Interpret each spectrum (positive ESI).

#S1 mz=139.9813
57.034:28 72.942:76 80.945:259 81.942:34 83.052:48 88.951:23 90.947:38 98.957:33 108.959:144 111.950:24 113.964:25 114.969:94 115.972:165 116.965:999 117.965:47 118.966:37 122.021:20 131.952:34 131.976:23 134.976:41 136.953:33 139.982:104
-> Likely inorganic or metal-containing ion. Confidence 0.80. Observed at 247 s.

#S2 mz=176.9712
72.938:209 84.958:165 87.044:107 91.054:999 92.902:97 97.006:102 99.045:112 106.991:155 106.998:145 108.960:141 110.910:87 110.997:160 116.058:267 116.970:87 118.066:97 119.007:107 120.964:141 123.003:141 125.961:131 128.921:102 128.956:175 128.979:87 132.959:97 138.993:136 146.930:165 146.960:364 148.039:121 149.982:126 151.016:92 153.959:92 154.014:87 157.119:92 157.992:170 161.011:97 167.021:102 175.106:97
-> Mass differences fit CH2O to 146.960, HPO3 to 97.006. No confident formula. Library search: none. Observed at 229 s.

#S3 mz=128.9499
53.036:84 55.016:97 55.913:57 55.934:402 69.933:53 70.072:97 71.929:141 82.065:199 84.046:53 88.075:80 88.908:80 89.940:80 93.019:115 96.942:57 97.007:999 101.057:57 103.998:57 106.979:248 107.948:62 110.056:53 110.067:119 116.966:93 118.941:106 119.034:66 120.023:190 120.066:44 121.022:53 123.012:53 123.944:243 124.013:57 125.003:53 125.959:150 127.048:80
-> Tentative composition C2H3Cl2O2+. A better scan would help confirm this. Some main peaks are unassigned, so the spectrum may be mixed. Observed at 254 s.

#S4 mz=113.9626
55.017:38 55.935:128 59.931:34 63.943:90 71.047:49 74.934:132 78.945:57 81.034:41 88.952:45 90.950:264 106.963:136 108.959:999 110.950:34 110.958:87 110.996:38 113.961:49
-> Likely inorganic or metal-containing ion. Confidence 0.80. Observed at 239 s.

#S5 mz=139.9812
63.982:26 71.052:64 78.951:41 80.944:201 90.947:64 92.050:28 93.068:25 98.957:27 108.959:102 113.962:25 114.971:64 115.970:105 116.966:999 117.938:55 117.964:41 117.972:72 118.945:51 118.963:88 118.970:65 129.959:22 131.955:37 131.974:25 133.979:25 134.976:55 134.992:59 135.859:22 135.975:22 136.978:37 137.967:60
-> Likely inorganic or metal-containing ion. Confidence 0.65. Observed at 221 s.

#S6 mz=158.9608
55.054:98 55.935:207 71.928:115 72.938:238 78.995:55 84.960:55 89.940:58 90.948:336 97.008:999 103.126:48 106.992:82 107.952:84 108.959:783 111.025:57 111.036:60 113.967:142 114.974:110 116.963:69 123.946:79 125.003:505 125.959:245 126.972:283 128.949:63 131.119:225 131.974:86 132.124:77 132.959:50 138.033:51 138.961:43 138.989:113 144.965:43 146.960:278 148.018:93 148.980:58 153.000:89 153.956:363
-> Likely inorganic or metal-containing ion. Confidence 0.80. Observed at 244 s.

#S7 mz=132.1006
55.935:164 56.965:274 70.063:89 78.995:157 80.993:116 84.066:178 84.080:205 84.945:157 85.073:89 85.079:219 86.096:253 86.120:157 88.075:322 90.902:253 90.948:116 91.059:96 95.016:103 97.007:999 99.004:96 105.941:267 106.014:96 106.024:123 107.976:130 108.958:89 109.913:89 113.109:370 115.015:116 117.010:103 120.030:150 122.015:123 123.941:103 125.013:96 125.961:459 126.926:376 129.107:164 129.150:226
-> Mass differences fit CH2O2 to 86.096. Low-mass fragments fit 88.075 C4H10NO+, 86.096 C5H12N+, 84.080 C5H10N+. No confident formula. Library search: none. Observed at 224 s.

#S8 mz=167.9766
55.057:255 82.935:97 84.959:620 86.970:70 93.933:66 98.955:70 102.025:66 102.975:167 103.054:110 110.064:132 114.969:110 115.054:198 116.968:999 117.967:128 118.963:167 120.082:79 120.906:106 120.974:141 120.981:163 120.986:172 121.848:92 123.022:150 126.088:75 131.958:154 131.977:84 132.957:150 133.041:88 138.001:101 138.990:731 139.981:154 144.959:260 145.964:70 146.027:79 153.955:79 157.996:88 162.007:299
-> Likely inorganic or metal-containing ion. Confidence 0.65. Observed at 213 s.

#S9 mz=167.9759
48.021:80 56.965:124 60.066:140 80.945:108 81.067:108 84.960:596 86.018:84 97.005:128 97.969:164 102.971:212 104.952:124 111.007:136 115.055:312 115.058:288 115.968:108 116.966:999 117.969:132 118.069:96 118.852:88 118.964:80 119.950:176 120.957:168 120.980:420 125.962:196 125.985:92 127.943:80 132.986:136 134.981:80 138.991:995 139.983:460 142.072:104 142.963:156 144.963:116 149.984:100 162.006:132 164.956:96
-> Likely inorganic or metal-containing ion. Confidence 0.65. Observed at 267 s.

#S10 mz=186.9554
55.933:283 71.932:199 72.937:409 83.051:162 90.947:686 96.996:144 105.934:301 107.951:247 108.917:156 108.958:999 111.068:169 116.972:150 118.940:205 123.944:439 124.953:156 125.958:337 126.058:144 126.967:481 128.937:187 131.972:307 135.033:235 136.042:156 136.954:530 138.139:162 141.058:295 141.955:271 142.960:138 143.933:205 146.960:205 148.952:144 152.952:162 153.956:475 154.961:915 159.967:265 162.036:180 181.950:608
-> Likely inorganic or metal-containing ion. Confidence 0.65. Observed at 248 s.

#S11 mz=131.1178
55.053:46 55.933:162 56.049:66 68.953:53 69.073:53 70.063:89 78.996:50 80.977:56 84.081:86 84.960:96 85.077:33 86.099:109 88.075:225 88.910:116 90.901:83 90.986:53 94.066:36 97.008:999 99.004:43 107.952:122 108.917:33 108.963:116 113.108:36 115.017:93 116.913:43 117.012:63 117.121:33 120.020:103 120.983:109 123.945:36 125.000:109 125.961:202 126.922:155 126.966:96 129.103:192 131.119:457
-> C6H15N2O+; most likely C6H14N2O as [M+H]+. No structure assigned. Some main peaks are unassigned, so the spectrum may be mixed. Observed at 250 s.

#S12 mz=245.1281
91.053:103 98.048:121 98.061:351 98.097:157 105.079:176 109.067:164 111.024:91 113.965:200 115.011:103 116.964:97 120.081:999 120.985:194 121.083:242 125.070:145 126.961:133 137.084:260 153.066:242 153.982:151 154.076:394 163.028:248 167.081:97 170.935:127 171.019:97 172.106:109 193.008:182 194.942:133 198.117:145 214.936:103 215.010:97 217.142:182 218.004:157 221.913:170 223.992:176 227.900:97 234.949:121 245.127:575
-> Tentatively cyclo(L-Phe-D-Pro), O=C1NC(Cc2ccccc2)C(=O)N2CCCC12 or a related isomer (C14H16N2O2, [M+H]+). Some main peaks are unassigned, so the spectrum may be mixed. Observed at 252 s.

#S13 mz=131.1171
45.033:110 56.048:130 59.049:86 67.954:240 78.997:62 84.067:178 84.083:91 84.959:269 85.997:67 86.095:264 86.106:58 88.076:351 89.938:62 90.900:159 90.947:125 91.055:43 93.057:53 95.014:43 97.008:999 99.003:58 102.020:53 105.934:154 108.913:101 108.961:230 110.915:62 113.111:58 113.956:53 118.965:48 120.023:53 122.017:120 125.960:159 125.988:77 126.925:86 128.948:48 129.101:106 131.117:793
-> Ion formula C6H15N2O+; adduct and structure open. A better scan would help confirm this. Some main peaks are unassigned, so the spectrum may be mixed. Observed at 278 s.

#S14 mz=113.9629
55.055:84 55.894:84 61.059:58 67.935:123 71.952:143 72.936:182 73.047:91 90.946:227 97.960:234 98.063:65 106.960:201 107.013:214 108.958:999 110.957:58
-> Likely inorganic or metal-containing ion. Confidence 0.80. Observed at 263 s.

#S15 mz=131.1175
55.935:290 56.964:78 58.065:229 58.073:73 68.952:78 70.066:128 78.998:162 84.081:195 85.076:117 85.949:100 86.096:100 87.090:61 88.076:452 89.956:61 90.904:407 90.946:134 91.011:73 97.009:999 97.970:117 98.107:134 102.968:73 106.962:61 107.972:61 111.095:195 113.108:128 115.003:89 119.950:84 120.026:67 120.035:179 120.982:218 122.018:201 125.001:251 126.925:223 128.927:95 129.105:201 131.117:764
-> C6H15N2O+; most likely C6H14N2O as [M+H]+. No structure assigned. Some main peaks are unassigned, so the spectrum may be mixed. Observed at 216 s.

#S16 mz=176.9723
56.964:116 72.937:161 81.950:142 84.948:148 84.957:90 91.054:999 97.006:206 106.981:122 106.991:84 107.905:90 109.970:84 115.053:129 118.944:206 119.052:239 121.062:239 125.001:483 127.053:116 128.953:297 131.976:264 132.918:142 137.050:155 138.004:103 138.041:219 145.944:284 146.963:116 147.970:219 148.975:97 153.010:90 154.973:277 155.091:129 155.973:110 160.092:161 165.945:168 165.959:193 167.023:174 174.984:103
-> Mass differences fit CH2O to 146.963, HPO3 to 97.006. No confident formula. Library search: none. Observed at 255 s.

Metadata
Species: Dictyotales
Mass spectrometer: UHPLC-ESI-MS qTof
Study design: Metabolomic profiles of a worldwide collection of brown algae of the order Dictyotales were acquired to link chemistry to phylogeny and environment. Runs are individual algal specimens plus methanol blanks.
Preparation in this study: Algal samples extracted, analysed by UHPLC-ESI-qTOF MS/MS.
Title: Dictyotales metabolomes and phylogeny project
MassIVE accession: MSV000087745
